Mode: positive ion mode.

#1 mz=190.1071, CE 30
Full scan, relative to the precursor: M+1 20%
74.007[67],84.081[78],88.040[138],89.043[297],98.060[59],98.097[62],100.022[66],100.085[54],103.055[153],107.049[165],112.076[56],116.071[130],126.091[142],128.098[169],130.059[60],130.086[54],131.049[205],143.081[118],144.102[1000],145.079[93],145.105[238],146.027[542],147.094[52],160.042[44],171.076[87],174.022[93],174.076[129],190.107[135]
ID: The ion is C8H16NO4+. Observed at 5.4 min.

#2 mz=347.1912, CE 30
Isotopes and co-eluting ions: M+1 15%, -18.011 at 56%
70.066[24],72.081[135] (C4H10N+),84.081[30],86.097[485] (C5H12N+),87.100[28],98.097[69] (C6H12N+),115.123[30],116.071[29],118.086[878] (C5H12NO2+),119.090[54],125.035[20],129.102[33],132.102[500] (C6H14NO2+),133.105[50],138.055[39],144.102[28],155.045[45] (C6H7N2O3+),172.071[20],181.061[76] (C8H9N2O3+),199.071[1000] (C8H11N2O4+),200.075[95],201.123[29],203.081[27],214.146[25],216.097[204] (C8H14N3O4+),230.095[316],231.099[30],331.129[17]
ID: Tentative composition C14H27N4O6+. Observed at 5.4 min.

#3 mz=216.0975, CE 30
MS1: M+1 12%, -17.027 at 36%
62.060[30],73.029[21],74.007[24],74.024[37],74.061[24],79.971[39],94.990[55],116.071[61] (C5H10NO2+),120.011[157],125.035[158] (C5H5N2O2+ (C3H9NO2 lost)),126.003[289],127.999[34],129.066[49] (C5H9N2O2+ (C3H5NO2 lost)),139.050[33],141.000[91],151.983[121],155.045[72] (C6H7N2O3+ (C2H7NO lost)),157.061[120] (C6H9N2O3+ (C2H5NO lost)),158.027[57],171.076[23],172.042[31],181.061[445] (C8H9N2O3+ (H2O + NH3 lost)),182.064[45],198.024[34],199.071[1000] (C8H11N2O4+ (NH3 lost)),200.075[98],214.080[36],216.097[22]
ID: C8H14N3O4+; most likely C8H13N3O4 as [M+H]+. No structure assigned. Observed at 5.5 min.

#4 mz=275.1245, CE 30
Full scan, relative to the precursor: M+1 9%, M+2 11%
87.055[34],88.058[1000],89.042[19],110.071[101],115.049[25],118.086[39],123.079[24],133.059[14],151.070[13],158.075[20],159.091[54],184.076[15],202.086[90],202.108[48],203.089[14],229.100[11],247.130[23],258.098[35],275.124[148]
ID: By mass alone: 110.071 C5H8N3+. Observed at 5.5 min.

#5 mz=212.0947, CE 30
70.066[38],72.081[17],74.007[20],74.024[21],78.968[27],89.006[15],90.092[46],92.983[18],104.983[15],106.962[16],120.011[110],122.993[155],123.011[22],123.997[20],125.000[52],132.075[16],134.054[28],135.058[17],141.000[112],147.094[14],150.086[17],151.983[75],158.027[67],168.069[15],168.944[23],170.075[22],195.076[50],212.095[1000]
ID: Tentative composition C7H18NO4S+. This spectrum alone may not be enough to confirm it. Observed at 5.5 min.

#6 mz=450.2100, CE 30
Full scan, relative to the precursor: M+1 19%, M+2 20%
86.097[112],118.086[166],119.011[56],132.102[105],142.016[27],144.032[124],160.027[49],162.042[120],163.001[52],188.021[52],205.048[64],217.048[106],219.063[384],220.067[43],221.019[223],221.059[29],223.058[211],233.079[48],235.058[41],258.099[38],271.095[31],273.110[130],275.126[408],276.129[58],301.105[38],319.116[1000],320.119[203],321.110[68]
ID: By mass alone: 132.102 C6H14NO2+, 118.086 C5H12NO2+, 86.097 C5H12N+. Observed at 5.6 min.

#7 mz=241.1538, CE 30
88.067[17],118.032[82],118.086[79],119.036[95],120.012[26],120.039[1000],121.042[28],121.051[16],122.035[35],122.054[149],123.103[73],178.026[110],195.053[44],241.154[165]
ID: By mass alone: 118.086 C5H12NO2+. The spectrum may be mixed. Observed at 5.6 min.

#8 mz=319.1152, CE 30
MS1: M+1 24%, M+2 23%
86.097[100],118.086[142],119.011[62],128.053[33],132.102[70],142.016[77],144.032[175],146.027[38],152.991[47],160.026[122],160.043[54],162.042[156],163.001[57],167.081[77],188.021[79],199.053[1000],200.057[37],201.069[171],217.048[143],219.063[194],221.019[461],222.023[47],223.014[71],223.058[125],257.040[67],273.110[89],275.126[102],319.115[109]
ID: Precursor loses CO2 to 275.126. By mass alone: 132.102 C6H14NO2+, 118.086 C5H12NO2+, 86.097 C5H12N+. Observed at 5.6 min.

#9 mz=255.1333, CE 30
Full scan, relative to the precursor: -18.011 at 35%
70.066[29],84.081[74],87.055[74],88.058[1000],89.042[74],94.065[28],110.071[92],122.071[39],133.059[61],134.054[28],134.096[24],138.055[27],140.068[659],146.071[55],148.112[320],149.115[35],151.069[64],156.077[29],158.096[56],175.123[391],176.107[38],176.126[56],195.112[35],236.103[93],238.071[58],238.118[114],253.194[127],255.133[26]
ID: Tentative composition C12H19N2O4+. This ion alone may not settle the call. Some main peaks are unassigned, so the spectrum may be mixed. Observed at 5.7 min.

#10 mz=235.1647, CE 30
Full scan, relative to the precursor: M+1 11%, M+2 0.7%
118.086[1000] (C5H12NO2+),119.090[58]
ID: The ion is C10H23N2O4+. Likely class: Carboxylic acids and derivatives. Observed at 5.7 min.

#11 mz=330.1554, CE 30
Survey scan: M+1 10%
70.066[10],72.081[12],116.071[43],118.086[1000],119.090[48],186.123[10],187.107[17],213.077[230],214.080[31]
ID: By mass alone: 118.086 C5H12NO2+. Formula candidates: C15H24NO7+ 0.15. Observed at 5.7 min.

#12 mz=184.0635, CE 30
58.066[9],70.066[33] (C4H8N+),86.097[31],94.066[17],104.107[781] (C5H14NO+ (SO3 lost)),105.111[37],105.978[9],113.107[11],119.049[62],120.053[8],123.044[10],136.076[286],137.079[45],138.055[9],139.086[12],140.070[44],141.064[51],156.088[309],157.091[16],157.097[10],165.054[20],165.065[10],165.102[10],166.058[9],182.068[17],182.081[30],182.092[8],184.064[1000] (C5H14NO4S+ precursor)
ID: Tentatively choline sulfate, C[N+](C)(C)CCOS(=O)(=O)[O-] (C5H13NO4S, [M+H]+). Observed at 5.7 min.
Chance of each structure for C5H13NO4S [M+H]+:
- choline sulfate, C[N+](C)(C)CCOS(=O)(=O)[O-], p=0.52
- none of these, p=0.48

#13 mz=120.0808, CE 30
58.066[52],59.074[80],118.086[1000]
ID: The ion is C8H10N+. May be an in-source fragment. Some main peaks are unassigned, so the spectrum may be mixed. The spectrum may be mixed. Observed at 5.8 min.

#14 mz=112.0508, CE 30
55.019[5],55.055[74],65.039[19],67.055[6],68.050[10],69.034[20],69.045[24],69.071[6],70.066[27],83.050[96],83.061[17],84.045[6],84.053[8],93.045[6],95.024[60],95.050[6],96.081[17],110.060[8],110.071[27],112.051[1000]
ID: The ion is C4H6N3O+. This scan alone may not settle the call. Observed at 5.8 min.

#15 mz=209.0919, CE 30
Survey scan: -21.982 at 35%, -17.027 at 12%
70.066[46] (C4H8N+),74.024[129] (C2H4NO2+),87.045[105] (C4H7O2+),88.040[48] (C3H6NO2+),94.066[760] (C6H8N+ (*c1ccccc1N)),95.069[65],99.008[75] (C4H3O3+),118.065[49] (C8H8N+ (C2H5NO3 lost)),120.044[148] (C7H6NO+ (*C(=O)c1ccccc1N)),123.092[84] (C7H11N2+ (C3H2O3 lost)),136.076[408] (C8H10NO+ (*CC(=O)c1ccccc1N)),137.107[67] (C8H13N2+ (C2O3 lost)),145.065[162],146.045[77],146.060[422] (C9H8NO+ (CH5NO2 lost)),147.063[42],150.055[229] (C8H8NO2+ (C2H5NO lost)),162.091[1000],163.087[112] (C9H11N2O+ (CH2O2 lost)),163.095[115],164.070[64] (C9H10NO2+ (CH3NO lost)),164.118[107],174.055[228] (C10H8NO2+ (H2O + NH3 lost)),179.092[94],192.065[539] (C10H10NO3+ (NH3 lost)),193.069[80],207.087[58],209.092[63]
ID: C10H12N2O3, seen as [M+H]+; assigned to Kynurenine, Nc1ccccc1C(=O)CC(N)C(=O)O. Likely class: Organooxygen compounds. Observed at 5.8 min.
Chance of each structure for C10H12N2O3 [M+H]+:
- Kynurenine, Nc1ccccc1C(=O)CC(N)C(=O)O, p=0.93
- none of these, p=0.07

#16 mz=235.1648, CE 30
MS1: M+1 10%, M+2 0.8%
118.086[1000] (C5H12NO2+),119.090[59]
ID: The ion is C10H23N2O4+. Likely class: Carboxylic acids and derivatives. Observed at 5.9 min.

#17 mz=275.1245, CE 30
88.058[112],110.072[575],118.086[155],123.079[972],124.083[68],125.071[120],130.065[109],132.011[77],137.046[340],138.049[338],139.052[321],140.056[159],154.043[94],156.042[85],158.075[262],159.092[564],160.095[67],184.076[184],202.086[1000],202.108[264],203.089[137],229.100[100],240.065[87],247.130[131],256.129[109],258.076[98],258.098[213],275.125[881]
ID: By mass alone: 137.046 C5H5N4O+, 125.071 C6H9N2O+, 118.086 C5H12NO2+, 110.072 C5H8N3+. Commonly read as 110.072 (histidine immonium), though other structures fit. The spectrum may be mixed. Observed at 5.9 min.

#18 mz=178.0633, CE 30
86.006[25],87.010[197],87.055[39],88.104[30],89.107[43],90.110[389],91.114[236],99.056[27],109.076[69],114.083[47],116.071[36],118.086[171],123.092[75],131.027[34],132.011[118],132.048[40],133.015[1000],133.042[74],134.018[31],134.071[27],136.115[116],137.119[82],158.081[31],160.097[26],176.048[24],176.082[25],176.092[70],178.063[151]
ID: By mass alone: 118.086 C5H12NO2+. Observed at 5.9 min.

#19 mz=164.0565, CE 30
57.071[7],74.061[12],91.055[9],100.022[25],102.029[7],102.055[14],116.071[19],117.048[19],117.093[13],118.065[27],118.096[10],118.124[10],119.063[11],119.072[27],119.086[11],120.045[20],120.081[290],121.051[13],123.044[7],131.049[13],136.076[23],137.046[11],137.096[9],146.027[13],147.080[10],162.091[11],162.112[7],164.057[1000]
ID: By mass alone: 118.065 C8H8N+, 116.071 C5H10NO2+. Observed at 5.9 min.

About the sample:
Sample origin: Mus musculus gut microbiota
Acquired on: Thermo Q Exactive Orbitrap
This injection: dose: 4 g/L; material: culture medium of fecal microbiota; time: 24 h; method: HILIC positive mode; treatment: 13C-inulin; chromatography: HILIC; SeQuant ZIC-HILIC (150 x 2.1mm, 5um)
Study: Analysis of metabolites in gut microbioal culture media and microbial cells
Accession: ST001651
